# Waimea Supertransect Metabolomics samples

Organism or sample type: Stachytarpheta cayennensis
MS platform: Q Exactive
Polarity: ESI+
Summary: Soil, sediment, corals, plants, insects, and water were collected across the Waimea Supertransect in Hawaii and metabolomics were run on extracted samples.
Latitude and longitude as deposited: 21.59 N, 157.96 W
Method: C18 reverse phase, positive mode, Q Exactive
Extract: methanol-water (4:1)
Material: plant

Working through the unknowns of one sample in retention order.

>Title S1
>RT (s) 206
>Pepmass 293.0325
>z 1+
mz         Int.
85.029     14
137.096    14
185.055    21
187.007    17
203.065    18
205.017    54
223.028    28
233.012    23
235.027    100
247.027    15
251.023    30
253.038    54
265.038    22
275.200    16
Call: Precursor loses CO to 265.038, C2H2O to 251.023, CH2O2 to 247.027, C2H4O2 to 233.012. Small ions: 137.096 C9H13O+, 85.029 C4H5O2+. Ranked ion formulas (unconfirmed): C10H13O8S+ (56% of fragment height).

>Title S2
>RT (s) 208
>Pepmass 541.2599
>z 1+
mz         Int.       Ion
85.029     2          C4H5O2+
145.102    3          C11H13+
173.133    3          C13H17+
181.049    4          C9H9O4+
199.149    4          C15H19+
215.144    2
217.048    6          C10H10NaO4+
217.159    12         C15H21O+
233.155    5          C15H21O2+
263.102    4
293.112    10
361.093    4
395.203    3
541.262    100        precursor
Call: Likely formula C25H42O11 ([M+Na]+, ion C25H42NaO11+). Another ion of the same compound would help confirm this. (p = 0.83)

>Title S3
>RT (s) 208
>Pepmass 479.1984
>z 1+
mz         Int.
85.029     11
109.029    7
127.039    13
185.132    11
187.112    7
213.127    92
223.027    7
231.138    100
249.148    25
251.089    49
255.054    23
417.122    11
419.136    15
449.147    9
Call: Small ions: 127.039 C6H7O3+, 109.029 C6H5O2+, 85.029 C4H5O2+.

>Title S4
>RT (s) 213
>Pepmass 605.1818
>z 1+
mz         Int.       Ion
91.953     3
133.064    4          C9H9O+
177.055    3          C10H9O3+
181.049    44         C9H9O4+
189.055    4          C11H9O3+
195.065    23         C10H11O4+
201.128    4          C14H17O+
213.128    4          C15H17O+
217.048    4          C10H10NaO4+
319.077    5
361.089    17         C16H18NaO8+
379.097    20
529.170    6
605.183    100        precursor
Call: Likely formula C27H34O14 ([M+Na]+, ion C27H34NaO14+). This scan alone may not settle the call. (p = 0.82)

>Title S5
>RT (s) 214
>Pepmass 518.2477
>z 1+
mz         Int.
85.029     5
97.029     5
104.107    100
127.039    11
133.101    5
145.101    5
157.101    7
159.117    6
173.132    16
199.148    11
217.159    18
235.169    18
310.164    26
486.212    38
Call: Small ions: 173.132 C13H17+, 159.117 C12H15+, 157.101 C12H13+, 145.101 C11H13+, 133.101 C10H13+, 127.039 C6H7O3+, 104.107 C5H14NO+, 97.029 C5H5O2+, 85.029 C4H5O2+. Often a marker: 104.107 (choline); isomers are possible.

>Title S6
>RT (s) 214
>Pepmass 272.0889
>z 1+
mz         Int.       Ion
199.036    43         C10H8NaO3+ (C3H7NO lost)
203.068    5          C10H12NaO3+ (C3H3NO lost)
213.052    10         C11H10NaO3+ (C2H5NO lost)
231.062    62         C11H12NaO4+ (C2H3N lost)
231.137    5
272.089    100        precursor
Call: Tentative composition C13H15NNaO4+. Another ion of the same compound would help confirm this. (p = 0.88)

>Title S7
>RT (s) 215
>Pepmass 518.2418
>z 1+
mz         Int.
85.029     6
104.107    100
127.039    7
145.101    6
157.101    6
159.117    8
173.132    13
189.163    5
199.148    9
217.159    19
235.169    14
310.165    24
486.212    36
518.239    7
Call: Small ions: 173.132 C13H17+, 159.117 C12H15+, 157.101 C12H13+, 145.101 C11H13+, 127.039 C6H7O3+, 104.107 C5H14NO+, 85.029 C4H5O2+. Often a marker: 104.107 (choline); isomers are possible.

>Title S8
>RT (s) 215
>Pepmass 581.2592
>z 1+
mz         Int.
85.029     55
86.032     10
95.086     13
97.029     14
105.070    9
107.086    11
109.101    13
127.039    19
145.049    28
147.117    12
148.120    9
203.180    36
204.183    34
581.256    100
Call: Small ions: 147.117 C11H15+, 145.049 C6H9O4+, 127.039 C6H7O3+, 109.101 C8H13+, 107.086 C8H11+, 105.070 C8H9+, 97.029 C5H5O2+, 95.086 C7H11+, 85.029 C4H5O2+.

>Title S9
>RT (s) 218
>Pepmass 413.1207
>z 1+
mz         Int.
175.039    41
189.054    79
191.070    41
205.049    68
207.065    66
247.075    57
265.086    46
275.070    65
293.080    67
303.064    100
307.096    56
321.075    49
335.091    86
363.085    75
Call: The ion at 207.065 would be the monomer if this is a proton-bound dimer. Ranked ion formulas (unconfirmed): C20H22NaO8+ (88% of fragment height). If right, neutral C20H22O8, [M+Na]+. Assuming C20H22NaO8+: main product ions: 335.091 C20H15O5+, 321.075 C19H13O5+, 307.096 C19H15O4+, 303.064 C19H11O4+, 293.080 C18H13O4+, 275.070 C18H11O3+, 265.086 C17H13O3+, 247.075 C17H11O2+, 207.065 C11H11O4+, 205.049 C11H9O4+, 191.070 C11H11O3+, 189.054 C11H9O3+, 175.039 C10H7O3+.

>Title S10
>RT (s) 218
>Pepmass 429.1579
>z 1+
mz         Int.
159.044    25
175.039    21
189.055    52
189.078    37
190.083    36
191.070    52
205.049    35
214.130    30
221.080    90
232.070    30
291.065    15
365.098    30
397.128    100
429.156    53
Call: No annotation.

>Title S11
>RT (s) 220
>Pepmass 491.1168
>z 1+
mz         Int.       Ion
105.070    6          C8H9+
133.065    20         C9H9O+
177.054    19         C10H9O3+
195.065    100        C10H11O4+
Call: Tentative composition C23H23O12+. Another ion of the same compound would help confirm this. (p = 0.63)

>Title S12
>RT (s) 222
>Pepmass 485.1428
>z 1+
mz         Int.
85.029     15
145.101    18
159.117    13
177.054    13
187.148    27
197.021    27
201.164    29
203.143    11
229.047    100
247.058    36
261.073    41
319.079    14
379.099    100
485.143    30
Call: Small ions: 159.117 C12H15+, 145.101 C11H13+, 85.029 C4H5O2+. Ranked ion formulas (unconfirmed): C23H26NaO10+ (100% of fragment height).

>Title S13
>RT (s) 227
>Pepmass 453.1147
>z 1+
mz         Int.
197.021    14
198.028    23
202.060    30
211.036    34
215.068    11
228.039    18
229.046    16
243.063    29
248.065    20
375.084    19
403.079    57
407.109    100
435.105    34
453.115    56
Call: Likely metal adduct ion. (p = 0.51)

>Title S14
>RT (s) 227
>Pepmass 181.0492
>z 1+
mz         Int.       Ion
82.042     4
85.029     8          C4H5O2+ (C5H4O2 lost)
93.034     3          C6H5O+ (C3H4O3 lost)
93.070     10         C7H9+ (C2O4 lost)
97.065     4          C6H9O+ (C3O3 lost)
110.036    6          C6H6O2+•
121.065    19
125.060    4          C7H9O2+ (C2O2 lost)
135.080    6
142.026    3          C6H6O4+•
149.060    7
153.055    6          C8H9O3+ (CO lost)
171.065    21
181.049    100        precursor
Call: Composition C9H9O4+; not identified further. (p = 1.00)

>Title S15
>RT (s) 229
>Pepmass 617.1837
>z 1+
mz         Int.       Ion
191.071    29         C11H11O3+
197.020    22         C10H6NaO3+
198.028    21         C10H7NaO3+•
199.037    16         C10H8NaO3+
203.052    34         C6H12NaO6+
213.052    14         C11H10NaO3+
229.047    100        C11H10NaO4+
231.063    16         C11H12NaO4+
373.066    24
405.093    20
409.110    14         C17H22NaO10+
437.121    33         C22H22NaO8+
585.155    22
617.184    28         precursor
Call: Likely formula C28H34O14 ([M+Na]+, ion C28H34NaO14+). (p = 0.78)

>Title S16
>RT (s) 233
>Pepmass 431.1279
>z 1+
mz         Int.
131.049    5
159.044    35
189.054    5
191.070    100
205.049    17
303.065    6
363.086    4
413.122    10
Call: Likely calcium adduct ion: CaC17H29NO7S+. (p = 0.51)

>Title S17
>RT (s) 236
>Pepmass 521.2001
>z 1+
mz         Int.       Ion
83.050     10         C5H7O+
85.029     5          C4H5O2+
97.029     16         C5H5O2+
111.044    13         C6H7O2+
131.050    3          C9H7O+
173.132    4          C13H17+
179.071    6          C10H11O3+
189.055    6          C11H9O3+
195.066    13         C10H11O4+
220.178    4
273.147    8          C15H22NaO3+
435.196    19
477.207    41
521.198    100        precursor
Call: Likely formula C24H34O11 ([M+Na]+, ion C24H34NaO11+). This scan alone may not settle the call. (p = 0.86)

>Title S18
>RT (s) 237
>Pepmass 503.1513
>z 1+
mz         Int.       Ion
199.037    5          C10H8NaO3+
231.063    5          C11H12NaO4+
439.099    23
453.115    12
471.125    100        C22H24NaO10+ (CH4O lost)
503.152    11         precursor
Call: Tentative composition C23H28NaO11+. (p = 0.59)

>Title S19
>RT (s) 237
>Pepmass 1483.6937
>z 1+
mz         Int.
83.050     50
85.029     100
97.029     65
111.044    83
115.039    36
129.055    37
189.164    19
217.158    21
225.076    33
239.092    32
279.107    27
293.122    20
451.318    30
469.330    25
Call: Small ions: 129.055 C6H9O3+, 115.039 C5H7O3+, 111.044 C6H7O2+, 97.029 C5H5O2+, 85.029 C4H5O2+, 83.050 C5H7O+.

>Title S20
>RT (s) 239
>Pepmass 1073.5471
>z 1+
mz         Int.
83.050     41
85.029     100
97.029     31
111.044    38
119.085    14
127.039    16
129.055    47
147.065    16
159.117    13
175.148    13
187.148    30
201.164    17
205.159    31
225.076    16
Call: Small ions: 159.117 C12H15+, 147.065 C6H11O4+, 129.055 C6H9O3+, 127.039 C6H7O3+, 119.085 C9H11+, 111.044 C6H7O2+, 97.029 C5H5O2+, 85.029 C4H5O2+, 83.050 C5H7O+.

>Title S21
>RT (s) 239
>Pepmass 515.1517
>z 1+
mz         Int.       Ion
259.058    22         C12H12NaO5+
363.083    10         C19H16NaO6+
391.077    10
392.087    9
395.109    9          C20H20NaO7+
419.073    56
423.104    74         C21H20NaO8+ (C3H8O3 lost)
437.121    14         C22H22NaO8+ (C2H6O3 lost)
451.099    90
455.131    97         C22H24NaO9+ (C2H4O2 lost)
465.115    22
469.147    13         C23H26NaO9+ (CH2O2 lost)
483.125    100        C23H24NaO10+ (CH4O lost)
497.143    12         C24H26NaO10+ (H2O lost)
Call: Tentative composition C24H28NaO11+. Another ion of the same compound would help confirm this. (p = 0.58)

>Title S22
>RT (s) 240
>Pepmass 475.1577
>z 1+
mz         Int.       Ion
177.055    9          C10H9O3+
199.036    34         C10H8NaO3+
203.068    100        C10H12NaO3+
221.078    30         C10H14NaO4+
231.063    95         C11H12NaO4+
249.073    12         C11H14NaO5+
267.083    13
296.104    10
324.098    11
352.094    45         C20H16O6+•
355.117    11         C20H19O6+
366.111    11         C21H18O6+•
383.112    18         C21H19O7+ (CH9NaO3 lost)
411.107    14
Call: Tentatively Genipin, COC(=O)C1=COC(O)C2C(CO)=CCC12 (C11H14O5, [2M+Na]+). Class: Prenol lipids. Another ion of the same compound would help confirm this. (p = 0.54)

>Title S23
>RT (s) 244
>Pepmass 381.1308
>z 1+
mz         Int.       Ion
190.062    9
207.116    16         C16H15+
231.062    5          C11H12NaO4+
235.111    54         C17H15O+
253.122    5          C17H17O2+
263.107    5          C18H15O2+
295.133    11         C19H19O3+ (CH3NaO3 lost)
303.098    11         C18H16NaO3+ (C2H6O3 lost)
307.130    29         C18H20NaO3+ (C2H2O3 lost)
317.114    12         C19H18NaO3+ (CH2O2 + H2O lost)
335.125    100        C19H20NaO4+ (CH2O2 lost)
349.105    6          C19H18NaO5+ (CH4O lost)
363.122    7
381.131    75         precursor
Call: Tentative composition C20H22NaO6+. (p = 0.69)

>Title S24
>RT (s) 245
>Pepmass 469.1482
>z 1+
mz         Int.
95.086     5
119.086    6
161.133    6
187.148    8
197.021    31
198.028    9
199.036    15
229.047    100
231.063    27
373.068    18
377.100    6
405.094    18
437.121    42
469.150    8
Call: Precursor loses CH4O to 437.121. Small ions: 161.133 C12H17+, 119.086 C9H11+, 95.086 C7H11+. Ranked ion formulas (unconfirmed): C24H22N4NaO5+ (91% of fragment height).

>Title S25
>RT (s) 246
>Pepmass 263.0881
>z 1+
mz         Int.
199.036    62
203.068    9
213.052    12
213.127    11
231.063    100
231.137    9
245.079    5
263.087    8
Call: Precursor loses CH4O to 231.063. Ranked ion formulas (unconfirmed): C10H19N2O2S2+ (51% of fragment height).

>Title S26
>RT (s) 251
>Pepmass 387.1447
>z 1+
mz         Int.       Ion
137.060    40         C8H9O2+
147.044    22         C9H7O2+
175.039    26         C10H7O3+
189.054    100        C11H9O3+
191.070    36         C11H11O3+
221.095    24         C16H13O+
249.091    47         C17H13O2+
267.102    26         C17H15O3+
277.086    38         C18H13O3+
281.117    28         C18H17O3+
295.095    34
309.111    39
337.106    28         C20H17O5+ (CH6O2 lost)
387.143    48         precursor
Call: Tentative composition C21H23O7+. (p = 0.77).
Candidates for C21H22O7 [M+H]+, with the chance of each: C=C1C(=O)C23CC1(OC)CCC2C12C=CC(=O)C(C)(C(=O)O1)C2C3C(=O)OC: 0.14; not listed: 0.86

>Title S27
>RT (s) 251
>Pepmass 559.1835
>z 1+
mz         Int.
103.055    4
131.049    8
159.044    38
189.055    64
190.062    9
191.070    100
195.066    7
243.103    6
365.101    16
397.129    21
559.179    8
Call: Small ions: 131.049 C9H7O+. Ranked ion formulas (unconfirmed): C32H28N2NaO6+ (92% of fragment height).

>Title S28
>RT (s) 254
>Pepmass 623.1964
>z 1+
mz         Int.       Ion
155.070    53         C8H11O3+
165.054    25         C9H9O3+
177.054    64         C10H9O3+
180.078    21         C10H12O3+•
181.049    100        C9H9O4+
205.049    25         C11H9O4+
207.065    39         C11H11O4+
208.073    68         C11H12O4+•
223.060    62         C11H11O5+
225.076    38         C11H13O5+
226.083    30         C11H14O5+•
247.060    24         C13H11O5+
259.059    30         C14H11O5+
397.113    48         C18H21O10+
Call: Likely formula C29H34O15 ([M+H]+, ion C29H35O15+). (p = 0.83)

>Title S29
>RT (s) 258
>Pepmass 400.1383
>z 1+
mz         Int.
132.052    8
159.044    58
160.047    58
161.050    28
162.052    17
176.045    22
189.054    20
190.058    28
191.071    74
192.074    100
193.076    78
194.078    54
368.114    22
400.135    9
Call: Composition C21H22NO7+; not identified further. Another ion of the same compound would help confirm this. Some main peaks are unassigned, so the spectrum may be mixed.
